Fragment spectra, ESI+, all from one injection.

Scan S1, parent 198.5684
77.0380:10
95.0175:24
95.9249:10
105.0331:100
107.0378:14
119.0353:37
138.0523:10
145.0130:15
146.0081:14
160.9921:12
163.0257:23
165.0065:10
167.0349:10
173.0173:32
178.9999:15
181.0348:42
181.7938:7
No confident formula. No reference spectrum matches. Observed at 6.4 min.

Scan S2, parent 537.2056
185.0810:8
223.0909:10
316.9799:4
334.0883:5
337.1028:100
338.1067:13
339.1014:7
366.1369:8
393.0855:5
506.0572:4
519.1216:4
No confident formula. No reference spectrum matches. Observed at 2.8 min.

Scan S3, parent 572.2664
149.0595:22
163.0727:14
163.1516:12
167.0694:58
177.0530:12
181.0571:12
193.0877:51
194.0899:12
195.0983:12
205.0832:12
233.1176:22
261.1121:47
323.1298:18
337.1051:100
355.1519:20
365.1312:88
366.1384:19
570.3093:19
Composition C27H42NO12+; not identified further. Likely class: Lignan glycosides. This scan alone may not settle the call. Observed at 3.7 min.
Fragment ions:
- 149.0595 C9H9O2+
- 167.0694 C9H11O3+
- 193.0877 C14H11N+•
- 233.1176 C14H17O3+
- 261.1121 C15H17O4+
- 365.1312 C14H23NO10+•
- 366.1384 C14H24NO10+

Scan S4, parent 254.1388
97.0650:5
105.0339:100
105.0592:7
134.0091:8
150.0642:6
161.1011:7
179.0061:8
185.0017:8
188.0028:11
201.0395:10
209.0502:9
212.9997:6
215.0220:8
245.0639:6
Best ion formula, uncertain: C13H20NO4+. This scan alone may not settle the call. Observed at 5.1 min.
Fragment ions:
- 97.0650 C6H9O+
- 105.0339 C7H5O+

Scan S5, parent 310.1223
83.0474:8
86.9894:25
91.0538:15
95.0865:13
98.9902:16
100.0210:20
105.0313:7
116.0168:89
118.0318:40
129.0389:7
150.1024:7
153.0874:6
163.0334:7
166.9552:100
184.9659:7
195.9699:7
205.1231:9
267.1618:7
Small ions: 91.0538 C7H7+. No confident formula. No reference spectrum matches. Observed at 5.3 min.

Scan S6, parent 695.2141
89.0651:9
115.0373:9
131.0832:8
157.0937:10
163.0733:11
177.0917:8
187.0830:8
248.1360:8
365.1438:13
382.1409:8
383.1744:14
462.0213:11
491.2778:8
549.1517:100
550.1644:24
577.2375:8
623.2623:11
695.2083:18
Best ion formula, uncertain: C30H40NaO17+. This scan alone may not settle the call. Some main peaks are unassigned, so the spectrum may be mixed. Observed at 3.8 min.

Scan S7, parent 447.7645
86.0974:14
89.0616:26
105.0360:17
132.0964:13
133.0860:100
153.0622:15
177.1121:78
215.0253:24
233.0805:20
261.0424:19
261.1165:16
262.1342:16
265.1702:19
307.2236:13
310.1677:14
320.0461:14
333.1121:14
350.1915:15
Small ions: 133.0860 C6H13O3+. Commonly read as 133.0860 (polyethylene glycol unit), though other structures fit. No confident formula. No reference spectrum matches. Observed at 3.9 min.

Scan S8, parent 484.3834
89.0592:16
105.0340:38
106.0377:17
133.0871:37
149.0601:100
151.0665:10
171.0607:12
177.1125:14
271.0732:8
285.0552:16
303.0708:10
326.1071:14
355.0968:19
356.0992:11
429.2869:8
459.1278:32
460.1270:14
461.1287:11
Small ions: 89.0592 C4H9O2+. Commonly read as 89.0592 (polyethylene glycol unit), though other structures fit. No confident formula. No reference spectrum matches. Observed at 6.5 min.

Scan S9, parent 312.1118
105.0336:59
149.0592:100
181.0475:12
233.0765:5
No confident formula. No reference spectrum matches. Observed at 3.5 min.

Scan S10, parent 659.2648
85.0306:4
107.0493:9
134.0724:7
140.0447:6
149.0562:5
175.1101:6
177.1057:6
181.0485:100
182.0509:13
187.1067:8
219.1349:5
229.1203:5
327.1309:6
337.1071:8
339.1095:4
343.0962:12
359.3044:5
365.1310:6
Likely formula C34H42O13 ([M+H]+, ion C34H43O13+). This scan alone may not settle the call. Observed at 4.4 min.
Fragment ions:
- 107.0493 C7H7O+
- 181.0485 C9H9O4+
- 337.1071 C20H17O5+
- 343.0962 C22H15O4+

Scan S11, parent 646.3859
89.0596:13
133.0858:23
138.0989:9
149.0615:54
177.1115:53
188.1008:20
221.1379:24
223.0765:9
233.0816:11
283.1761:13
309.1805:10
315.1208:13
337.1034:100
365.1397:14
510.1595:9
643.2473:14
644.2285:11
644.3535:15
Small ions: 133.0858 C6H13O3+, 89.0596 C4H9O2+. Commonly read as 133.0858 (polyethylene glycol unit), though other structures fit. No confident formula. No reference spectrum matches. Observed at 4.2 min.

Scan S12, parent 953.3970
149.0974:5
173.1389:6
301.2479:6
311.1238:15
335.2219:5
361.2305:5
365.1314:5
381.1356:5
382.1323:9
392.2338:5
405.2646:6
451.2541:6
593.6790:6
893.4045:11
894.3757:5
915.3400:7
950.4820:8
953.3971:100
Small ions: 173.1389 C7H17N4O+. No confident formula. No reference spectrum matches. Observed at 6.2 min.

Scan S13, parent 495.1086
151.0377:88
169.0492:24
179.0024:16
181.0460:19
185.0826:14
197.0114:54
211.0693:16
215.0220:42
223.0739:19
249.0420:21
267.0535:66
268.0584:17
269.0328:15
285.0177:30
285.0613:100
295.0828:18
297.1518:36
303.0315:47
No confident formula. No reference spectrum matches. Observed at 4.1 min.

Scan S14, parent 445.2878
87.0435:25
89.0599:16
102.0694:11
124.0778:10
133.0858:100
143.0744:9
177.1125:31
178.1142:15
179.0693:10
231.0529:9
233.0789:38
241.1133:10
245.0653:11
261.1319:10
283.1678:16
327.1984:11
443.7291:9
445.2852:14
Small ions: 133.0858 C6H13O3+, 89.0599 C4H9O2+, 87.0435 C4H7O2+. Commonly read as 133.0858 (polyethylene glycol unit), 89.0599 (polyethylene glycol unit), though other structures fit. No confident formula. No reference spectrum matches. Observed at 3.9 min.

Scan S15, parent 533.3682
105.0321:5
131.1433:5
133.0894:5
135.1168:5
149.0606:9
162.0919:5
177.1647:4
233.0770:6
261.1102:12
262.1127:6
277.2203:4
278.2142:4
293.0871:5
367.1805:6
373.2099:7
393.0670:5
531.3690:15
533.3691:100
Small ions: 135.1168 C10H15+, 131.1433 C8H19O+. No confident formula. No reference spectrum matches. Observed at 6.5 min.

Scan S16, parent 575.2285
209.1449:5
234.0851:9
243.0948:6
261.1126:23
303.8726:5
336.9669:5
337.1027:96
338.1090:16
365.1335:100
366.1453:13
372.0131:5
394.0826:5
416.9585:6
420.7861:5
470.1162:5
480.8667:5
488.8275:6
No confident formula. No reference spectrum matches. Observed at 1.8 min.

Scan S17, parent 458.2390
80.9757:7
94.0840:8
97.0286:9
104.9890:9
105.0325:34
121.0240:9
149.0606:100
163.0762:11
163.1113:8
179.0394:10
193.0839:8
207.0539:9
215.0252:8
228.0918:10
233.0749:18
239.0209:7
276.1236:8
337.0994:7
Small ions: 163.1113 C11H15O+, 97.0286 C5H5O2+. No confident formula. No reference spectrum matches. Observed at 5.6 min.

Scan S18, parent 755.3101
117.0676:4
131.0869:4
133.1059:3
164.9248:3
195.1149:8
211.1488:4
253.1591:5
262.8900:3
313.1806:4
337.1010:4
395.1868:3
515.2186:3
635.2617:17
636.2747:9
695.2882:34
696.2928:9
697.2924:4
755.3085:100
Best ion formula, uncertain: C34H52NaO17+. This scan alone may not settle the call. Observed at 5.7 min.
Fragment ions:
- 253.1591 C18H21O+
- 395.1868 C15H32NaO10+
- 755.3085 C34H52NaO17+ precursor

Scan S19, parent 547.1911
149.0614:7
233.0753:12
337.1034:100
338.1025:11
Formula candidates: C26H31N2O11+ 0.19. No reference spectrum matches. Observed at 2.3 min.

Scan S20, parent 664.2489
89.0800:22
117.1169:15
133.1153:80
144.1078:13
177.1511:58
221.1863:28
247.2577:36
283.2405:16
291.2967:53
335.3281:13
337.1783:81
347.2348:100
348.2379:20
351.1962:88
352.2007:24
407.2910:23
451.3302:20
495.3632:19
No confident formula. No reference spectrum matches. Observed at 6.8 min.

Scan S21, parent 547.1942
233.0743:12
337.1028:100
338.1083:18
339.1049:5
Formula candidates: C23H35N2O11S+ 0.35. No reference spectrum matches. Observed at 0.6 min.

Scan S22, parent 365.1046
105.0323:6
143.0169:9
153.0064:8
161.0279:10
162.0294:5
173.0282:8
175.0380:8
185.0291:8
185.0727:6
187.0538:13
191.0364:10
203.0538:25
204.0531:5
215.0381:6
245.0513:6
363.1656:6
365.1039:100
Composition C12H22NaO11+; not identified further. This scan alone may not settle the call. Observed at 0.3 min.

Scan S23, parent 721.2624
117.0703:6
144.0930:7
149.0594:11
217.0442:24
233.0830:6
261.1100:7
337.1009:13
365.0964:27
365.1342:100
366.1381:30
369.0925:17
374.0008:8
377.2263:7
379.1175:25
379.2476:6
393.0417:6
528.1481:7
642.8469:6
Small ions: 117.0703 C9H9+. No confident formula. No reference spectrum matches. Observed at 6.0 min.

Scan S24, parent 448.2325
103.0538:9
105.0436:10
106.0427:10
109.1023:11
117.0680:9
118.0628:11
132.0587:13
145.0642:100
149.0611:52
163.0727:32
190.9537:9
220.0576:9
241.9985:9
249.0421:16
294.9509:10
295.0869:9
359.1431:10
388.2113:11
Precursor loses C2H4O2 to 388.2113. Small ions: 105.0436 C6H5N2+, 103.0538 C8H7+. No confident formula. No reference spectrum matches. Observed at 6.3 min.

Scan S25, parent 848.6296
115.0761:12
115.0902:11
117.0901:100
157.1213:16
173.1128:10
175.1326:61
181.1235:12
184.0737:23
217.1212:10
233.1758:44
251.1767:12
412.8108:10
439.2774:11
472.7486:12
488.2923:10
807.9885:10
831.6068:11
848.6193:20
Best ion formula, uncertain: C42H90NO15+. Observed at 6.7 min.
Fragment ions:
- 117.0901 C6H13O2+
- 157.1213 C9H17O2+
- 175.1326 C9H19O3+
- 217.1212 C14H17O2+
- 233.1758 C15H23NO+•
- 848.6193 C42H90NO15+ precursor

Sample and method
Organism: Homo sapiens
MS platform: maXis
Study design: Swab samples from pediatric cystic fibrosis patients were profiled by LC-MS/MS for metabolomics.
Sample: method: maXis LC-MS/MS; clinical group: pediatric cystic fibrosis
Data set: Pediatric CF samples
